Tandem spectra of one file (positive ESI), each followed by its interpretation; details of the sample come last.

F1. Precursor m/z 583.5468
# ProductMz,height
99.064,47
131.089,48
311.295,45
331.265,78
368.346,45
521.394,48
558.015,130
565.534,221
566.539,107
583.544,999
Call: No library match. No confident formula. Losses from the precursor: H2O to 565.534. RT = 8.0 min

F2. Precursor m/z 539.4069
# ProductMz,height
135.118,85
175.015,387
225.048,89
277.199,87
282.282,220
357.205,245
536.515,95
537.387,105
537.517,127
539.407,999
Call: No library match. No confident formula. RT = 10.0 min

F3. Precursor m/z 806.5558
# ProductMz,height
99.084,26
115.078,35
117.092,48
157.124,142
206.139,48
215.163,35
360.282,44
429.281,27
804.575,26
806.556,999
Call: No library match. No confident formula. By mass alone: 117.092 C6H13O2+. RT = 9.7 min

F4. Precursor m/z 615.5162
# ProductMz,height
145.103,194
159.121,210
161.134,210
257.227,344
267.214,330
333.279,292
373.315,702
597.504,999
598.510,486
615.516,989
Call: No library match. No confident formula. Losses from the precursor: H2O to 597.504. RT = 7.2 min

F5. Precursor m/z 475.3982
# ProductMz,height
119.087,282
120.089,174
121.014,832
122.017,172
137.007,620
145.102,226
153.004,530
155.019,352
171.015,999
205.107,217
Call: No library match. No confident formula. By mass alone: 145.102 C11H13+, 119.087 C9H11+. RT = 9.5 min

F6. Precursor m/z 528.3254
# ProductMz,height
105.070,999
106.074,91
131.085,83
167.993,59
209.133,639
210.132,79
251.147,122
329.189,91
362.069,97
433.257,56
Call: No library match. Tentative formulas, best first: C30H46N3O3S+ (score 0.10, explains 74%). By mass alone: 105.070 C8H9+. RT = 8.1 min

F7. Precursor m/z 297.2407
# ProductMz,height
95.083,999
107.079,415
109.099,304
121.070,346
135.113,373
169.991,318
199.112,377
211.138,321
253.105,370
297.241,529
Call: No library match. No confident formula. RT = 6.9 min

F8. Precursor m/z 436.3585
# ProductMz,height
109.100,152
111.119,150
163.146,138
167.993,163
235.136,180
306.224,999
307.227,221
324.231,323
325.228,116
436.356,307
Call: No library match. No confident formula. RT = 9.4 min

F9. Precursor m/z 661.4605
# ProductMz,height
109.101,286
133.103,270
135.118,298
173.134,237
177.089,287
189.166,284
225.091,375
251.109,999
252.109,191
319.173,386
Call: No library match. No confident formula. By mass alone: 135.118 C10H15+, 109.101 C8H13+. RT = 9.4 min

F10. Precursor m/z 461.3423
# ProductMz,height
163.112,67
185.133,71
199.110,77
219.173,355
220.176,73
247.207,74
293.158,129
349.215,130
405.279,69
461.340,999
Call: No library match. No confident formula. Losses from the precursor: C4H8 to 405.279. RT = 9.3 min

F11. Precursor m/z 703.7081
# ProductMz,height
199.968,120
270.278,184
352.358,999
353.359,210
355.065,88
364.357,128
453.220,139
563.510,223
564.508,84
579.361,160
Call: The ion at 352.358 would be the monomer if this is a proton-bound dimer. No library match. Tentative formulas, best first: C46H91N2O2+ (score 0.43, explains 48%). RT = 8.6 min

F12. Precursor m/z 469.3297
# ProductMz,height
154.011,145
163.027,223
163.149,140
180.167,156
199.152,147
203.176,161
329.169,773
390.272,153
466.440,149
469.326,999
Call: Tentative composition C28H46NaO4+. This ion alone may not settle the call. RT = 9.2 min

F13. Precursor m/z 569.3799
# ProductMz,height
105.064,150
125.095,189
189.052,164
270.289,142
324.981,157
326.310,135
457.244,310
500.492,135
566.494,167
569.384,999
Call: The ion is C33H54NaO6+. This ion alone may not settle the call. RT = 9.9 min

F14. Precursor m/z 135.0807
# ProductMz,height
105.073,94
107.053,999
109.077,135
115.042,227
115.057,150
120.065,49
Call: Tentative composition C9H11O+. Much of the strong signal is not assigned to this ion. RT = 7.0 min

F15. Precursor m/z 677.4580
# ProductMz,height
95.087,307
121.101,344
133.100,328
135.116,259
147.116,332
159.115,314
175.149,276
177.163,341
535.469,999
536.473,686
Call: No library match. No confident formula. By mass alone: 147.116 C11H15+, 121.101 C9H13+, 95.087 C7H11+. RT = 9.8 min

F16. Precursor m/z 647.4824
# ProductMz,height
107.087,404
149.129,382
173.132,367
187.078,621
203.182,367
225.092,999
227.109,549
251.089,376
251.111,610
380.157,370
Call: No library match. No confident formula. By mass alone: 173.132 C13H17+. RT = 10.3 min

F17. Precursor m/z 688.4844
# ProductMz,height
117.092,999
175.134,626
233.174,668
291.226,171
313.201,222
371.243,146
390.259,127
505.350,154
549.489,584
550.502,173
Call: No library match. No confident formula. By mass alone: 117.092 C6H13O2+. RT = 8.2 min

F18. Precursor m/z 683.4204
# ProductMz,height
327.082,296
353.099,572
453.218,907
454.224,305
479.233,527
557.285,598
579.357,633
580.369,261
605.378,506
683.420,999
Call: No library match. No confident formula. Losses from the precursor: C6H6 to 605.378. RT = 10.2 min

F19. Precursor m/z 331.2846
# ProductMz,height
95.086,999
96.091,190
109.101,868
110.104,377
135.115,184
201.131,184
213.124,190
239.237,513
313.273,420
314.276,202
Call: Tentatively the lipid MG 16:0 (C19H38O4, [M+H]+). RT = 7.4 min

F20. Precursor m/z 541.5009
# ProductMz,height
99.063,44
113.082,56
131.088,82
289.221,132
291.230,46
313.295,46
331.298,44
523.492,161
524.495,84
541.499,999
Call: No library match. Tentative formulas, best first: C34H69O2S+ (score 0.11, explains 60%). Losses from the precursor: H2O to 523.492. RT = 7.1 min

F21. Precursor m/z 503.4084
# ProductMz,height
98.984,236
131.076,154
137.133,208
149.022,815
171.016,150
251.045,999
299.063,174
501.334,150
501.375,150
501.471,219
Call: Tentative composition C32H55O4+. Much of the strong signal is not assigned to this ion. RT = 9.9 min

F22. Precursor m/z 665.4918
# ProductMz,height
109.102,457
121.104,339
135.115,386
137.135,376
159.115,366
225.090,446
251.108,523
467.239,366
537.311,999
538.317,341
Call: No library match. No confident formula. By mass alone: 109.102 C8H13+. RT = 9.8 min

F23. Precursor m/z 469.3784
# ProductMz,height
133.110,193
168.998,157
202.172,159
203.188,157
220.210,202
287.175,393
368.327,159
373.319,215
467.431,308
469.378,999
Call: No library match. No confident formula. RT = 9.6 min

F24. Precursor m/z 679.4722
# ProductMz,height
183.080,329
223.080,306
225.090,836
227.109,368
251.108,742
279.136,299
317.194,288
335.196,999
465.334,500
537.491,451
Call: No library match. No confident formula. RT = 9.1 min

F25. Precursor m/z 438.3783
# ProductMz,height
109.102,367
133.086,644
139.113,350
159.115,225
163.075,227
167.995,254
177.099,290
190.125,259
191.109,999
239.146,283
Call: Tentative composition C23H52NO6+. The call may need more than this one scan. Much of the strong signal is not assigned to this ion. RT = 7.0 min

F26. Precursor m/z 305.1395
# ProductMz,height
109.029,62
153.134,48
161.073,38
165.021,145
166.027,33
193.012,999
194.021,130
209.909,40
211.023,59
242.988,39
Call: Tentative composition C17H21O5+. RT = 9.9 min.
Annotated peaks: 109.029 C6H5O2+; 193.012 C9H5O5+

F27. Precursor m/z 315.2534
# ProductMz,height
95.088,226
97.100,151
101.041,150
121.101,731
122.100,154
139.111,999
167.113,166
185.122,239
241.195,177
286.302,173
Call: Tentative composition C18H35O4+. Much of the strong signal is not assigned to this ion. RT = 7.5 min

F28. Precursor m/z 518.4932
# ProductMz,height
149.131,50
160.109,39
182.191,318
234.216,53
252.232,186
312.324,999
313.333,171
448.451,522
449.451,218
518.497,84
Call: Tentative composition C34H64NO2+. A better scan would help confirm this. RT = 9.8 min.
Annotated peaks: 149.131 C11H17+; 182.191 C12H24N+; 252.232 C16H30NO+; 312.324 C20H42NO+; 448.451 C30H58NO+ (C4H6O lost); 518.497 C34H64NO2+ precursor

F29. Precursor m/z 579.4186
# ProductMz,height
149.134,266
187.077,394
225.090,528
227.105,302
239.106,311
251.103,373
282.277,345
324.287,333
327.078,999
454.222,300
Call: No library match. No confident formula. By mass alone: 149.134 C11H17+. RT = 9.6 min

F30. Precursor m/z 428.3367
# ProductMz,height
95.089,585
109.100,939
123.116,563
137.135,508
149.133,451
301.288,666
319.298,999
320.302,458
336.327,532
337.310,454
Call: Tentative composition C24H46NO5+. RT = 7.1 min.
Annotated peaks: 109.100 C8H13+; 123.116 C9H15+; 149.133 C11H17+; 301.288 C22H37+; 319.298 C22H39O+; 336.327 C22H42NO+ (C2H4O4 lost); 337.310 C22H41O2+ (C2H5NO3 lost)

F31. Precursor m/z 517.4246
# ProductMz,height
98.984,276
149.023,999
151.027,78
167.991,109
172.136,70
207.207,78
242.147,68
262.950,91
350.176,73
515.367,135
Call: Tentative composition C33H57O4+. RT = 10.1 min.
Annotated peaks: 149.023 C8H5O3+

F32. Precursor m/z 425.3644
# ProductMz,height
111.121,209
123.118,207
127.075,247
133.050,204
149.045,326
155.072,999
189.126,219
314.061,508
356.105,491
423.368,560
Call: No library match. No confident formula. By mass alone: 123.118 C9H15+. RT = 9.2 min

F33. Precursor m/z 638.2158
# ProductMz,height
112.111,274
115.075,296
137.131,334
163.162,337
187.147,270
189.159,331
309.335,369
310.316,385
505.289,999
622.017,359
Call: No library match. No confident formula. By mass alone: 112.111 C7H14N+. RT = 10.2 min

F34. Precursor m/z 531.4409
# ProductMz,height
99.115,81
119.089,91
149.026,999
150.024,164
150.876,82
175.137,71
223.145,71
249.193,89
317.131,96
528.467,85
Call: Tentative composition C34H59O4+. A better scan would help confirm this. Much of the strong signal is not assigned to this ion. RT = 10.2 min

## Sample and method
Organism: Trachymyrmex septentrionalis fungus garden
MS platform: maXis
Study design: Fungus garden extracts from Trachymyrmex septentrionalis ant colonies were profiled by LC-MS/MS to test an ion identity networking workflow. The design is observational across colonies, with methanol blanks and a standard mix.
This injection: latitude and longitude as deposited: 33.01 N, 81.90 W; extract: dichloromethane-methanol 2:1; material: fungus garden; method: reverse phase C18, ESI positive, maXis Q-TOF
Dataset: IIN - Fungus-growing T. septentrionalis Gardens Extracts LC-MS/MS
